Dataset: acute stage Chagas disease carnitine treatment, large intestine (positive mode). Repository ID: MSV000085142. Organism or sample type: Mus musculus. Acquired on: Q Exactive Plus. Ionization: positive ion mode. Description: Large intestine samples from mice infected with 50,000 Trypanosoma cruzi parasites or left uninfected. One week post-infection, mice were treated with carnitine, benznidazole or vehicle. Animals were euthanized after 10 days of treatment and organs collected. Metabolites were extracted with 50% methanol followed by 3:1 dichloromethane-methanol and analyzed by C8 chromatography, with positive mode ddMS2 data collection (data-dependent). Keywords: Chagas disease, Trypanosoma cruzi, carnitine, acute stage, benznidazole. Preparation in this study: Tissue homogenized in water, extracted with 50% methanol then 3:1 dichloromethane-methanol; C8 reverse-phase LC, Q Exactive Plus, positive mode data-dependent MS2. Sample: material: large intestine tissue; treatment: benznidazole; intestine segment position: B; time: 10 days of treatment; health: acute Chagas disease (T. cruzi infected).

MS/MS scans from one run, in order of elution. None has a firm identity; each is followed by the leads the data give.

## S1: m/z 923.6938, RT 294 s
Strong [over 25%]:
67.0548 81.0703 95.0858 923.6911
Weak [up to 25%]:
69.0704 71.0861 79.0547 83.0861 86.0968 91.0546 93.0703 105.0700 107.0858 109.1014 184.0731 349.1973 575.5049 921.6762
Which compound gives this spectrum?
By mass alone: 95.0858 C7H11+, 81.0703 C6H9+, 67.0548 C5H7+. No confident formula. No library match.

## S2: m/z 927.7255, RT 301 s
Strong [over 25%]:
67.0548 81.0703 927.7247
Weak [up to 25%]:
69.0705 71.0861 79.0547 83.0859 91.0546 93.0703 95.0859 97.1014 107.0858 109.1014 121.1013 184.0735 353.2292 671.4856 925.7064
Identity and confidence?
By mass alone: 95.0859 C7H11+, 81.0703 C6H9+, 67.0548 C5H7+. No confident formula. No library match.

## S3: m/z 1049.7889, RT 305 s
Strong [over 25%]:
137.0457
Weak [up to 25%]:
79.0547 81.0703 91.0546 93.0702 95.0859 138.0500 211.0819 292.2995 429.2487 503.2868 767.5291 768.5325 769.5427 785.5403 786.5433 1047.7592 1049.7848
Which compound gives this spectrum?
By mass alone: 95.0859 C7H11+, 81.0703 C6H9+. No confident formula. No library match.

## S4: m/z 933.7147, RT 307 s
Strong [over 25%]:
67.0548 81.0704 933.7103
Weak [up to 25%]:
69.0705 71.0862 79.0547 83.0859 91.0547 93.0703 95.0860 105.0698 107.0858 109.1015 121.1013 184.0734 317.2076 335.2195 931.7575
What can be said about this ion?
By mass alone: 95.0860 C7H11+, 81.0704 C6H9+, 67.0548 C5H7+. No confident formula. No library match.

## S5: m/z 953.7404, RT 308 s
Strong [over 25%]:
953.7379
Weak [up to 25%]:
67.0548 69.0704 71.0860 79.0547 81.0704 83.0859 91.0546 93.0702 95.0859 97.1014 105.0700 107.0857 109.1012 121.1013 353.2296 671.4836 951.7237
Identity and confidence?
By mass alone: 95.0859 C7H11+, 81.0704 C6H9+, 67.0548 C5H7+. No confident formula. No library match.

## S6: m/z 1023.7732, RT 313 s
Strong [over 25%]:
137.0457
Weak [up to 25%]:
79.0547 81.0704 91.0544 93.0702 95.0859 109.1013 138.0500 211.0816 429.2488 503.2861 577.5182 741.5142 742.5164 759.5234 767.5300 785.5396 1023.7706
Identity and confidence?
By mass alone: 95.0859 C7H11+, 81.0704 C6H9+. No confident formula. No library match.

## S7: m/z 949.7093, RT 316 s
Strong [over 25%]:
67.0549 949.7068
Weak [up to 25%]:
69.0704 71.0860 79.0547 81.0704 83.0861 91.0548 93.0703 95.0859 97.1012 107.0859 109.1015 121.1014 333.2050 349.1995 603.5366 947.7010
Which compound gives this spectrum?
By mass alone: 95.0859 C7H11+, 81.0704 C6H9+, 67.0549 C5H7+. No confident formula. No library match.

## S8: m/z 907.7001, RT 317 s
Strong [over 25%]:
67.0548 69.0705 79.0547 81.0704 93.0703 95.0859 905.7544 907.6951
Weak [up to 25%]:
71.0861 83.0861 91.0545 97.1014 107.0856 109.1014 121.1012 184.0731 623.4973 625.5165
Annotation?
By mass alone: 95.0859 C7H11+, 81.0704 C6H9+, 67.0548 C5H7+. No confident formula. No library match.

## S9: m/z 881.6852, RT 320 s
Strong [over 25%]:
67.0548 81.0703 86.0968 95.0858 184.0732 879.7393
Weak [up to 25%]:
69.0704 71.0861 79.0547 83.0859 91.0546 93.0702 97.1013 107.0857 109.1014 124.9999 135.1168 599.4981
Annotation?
By mass alone: 95.0858 C7H11+, 81.0703 C6H9+, 67.0548 C5H7+. No confident formula. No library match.

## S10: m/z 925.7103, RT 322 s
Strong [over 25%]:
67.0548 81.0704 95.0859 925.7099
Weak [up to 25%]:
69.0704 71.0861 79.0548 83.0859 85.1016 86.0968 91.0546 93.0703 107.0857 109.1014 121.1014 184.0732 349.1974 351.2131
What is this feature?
By mass alone: 95.0859 C7H11+, 81.0704 C6H9+, 67.0548 C5H7+. No confident formula. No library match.

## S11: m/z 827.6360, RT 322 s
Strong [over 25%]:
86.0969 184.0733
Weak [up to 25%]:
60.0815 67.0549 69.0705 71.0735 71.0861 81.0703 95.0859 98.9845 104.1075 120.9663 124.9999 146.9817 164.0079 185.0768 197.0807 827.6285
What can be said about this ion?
Ion formula probably C47H89NO8P+.

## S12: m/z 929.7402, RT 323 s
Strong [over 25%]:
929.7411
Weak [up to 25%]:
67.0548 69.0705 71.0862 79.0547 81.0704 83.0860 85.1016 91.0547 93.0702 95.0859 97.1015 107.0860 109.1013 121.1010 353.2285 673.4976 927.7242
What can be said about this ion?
By mass alone: 95.0859 C7H11+, 81.0704 C6H9+, 67.0548 C5H7+. No confident formula. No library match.

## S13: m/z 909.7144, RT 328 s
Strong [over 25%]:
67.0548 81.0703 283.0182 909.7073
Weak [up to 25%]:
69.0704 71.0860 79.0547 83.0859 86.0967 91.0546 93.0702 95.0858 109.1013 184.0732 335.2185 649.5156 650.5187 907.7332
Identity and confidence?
By mass alone: 95.0858 C7H11+, 81.0703 C6H9+, 67.0548 C5H7+. No confident formula. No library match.

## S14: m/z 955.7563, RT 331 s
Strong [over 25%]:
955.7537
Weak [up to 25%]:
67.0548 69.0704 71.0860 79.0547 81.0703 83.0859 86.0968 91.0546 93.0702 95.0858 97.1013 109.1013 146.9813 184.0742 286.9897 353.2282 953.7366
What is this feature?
By mass alone: 95.0858 C7H11+, 81.0703 C6H9+, 67.0548 C5H7+. No confident formula. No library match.

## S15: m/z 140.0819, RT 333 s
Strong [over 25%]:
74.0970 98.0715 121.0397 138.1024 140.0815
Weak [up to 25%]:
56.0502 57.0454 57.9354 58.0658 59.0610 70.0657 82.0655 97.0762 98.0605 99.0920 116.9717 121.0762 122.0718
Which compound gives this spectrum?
Losses from the precursor: H2O to 122.0718, C2H2O to 98.0715, HNCO to 97.0762. The ion is C6H10N3O+. A better scan would help confirm this.

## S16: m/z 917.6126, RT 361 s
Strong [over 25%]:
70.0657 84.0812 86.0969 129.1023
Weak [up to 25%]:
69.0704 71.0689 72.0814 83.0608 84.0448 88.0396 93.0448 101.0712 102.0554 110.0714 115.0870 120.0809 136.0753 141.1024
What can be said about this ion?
By mass alone: 86.0969 C5H12N+, 84.0812 C5H10N+, 70.0657 C4H8N+. No confident formula. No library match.

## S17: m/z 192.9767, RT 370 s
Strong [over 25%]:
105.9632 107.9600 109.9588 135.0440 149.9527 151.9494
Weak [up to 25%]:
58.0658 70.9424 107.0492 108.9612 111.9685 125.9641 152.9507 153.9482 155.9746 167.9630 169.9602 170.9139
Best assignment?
Likely inorganic or metal-containing ion. Confidence 0.80.

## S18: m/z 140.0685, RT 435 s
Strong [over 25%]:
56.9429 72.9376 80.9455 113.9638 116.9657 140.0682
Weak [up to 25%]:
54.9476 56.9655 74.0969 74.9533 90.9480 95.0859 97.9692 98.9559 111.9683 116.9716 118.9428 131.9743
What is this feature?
Likely inorganic or metal-containing ion. Confidence 0.80.
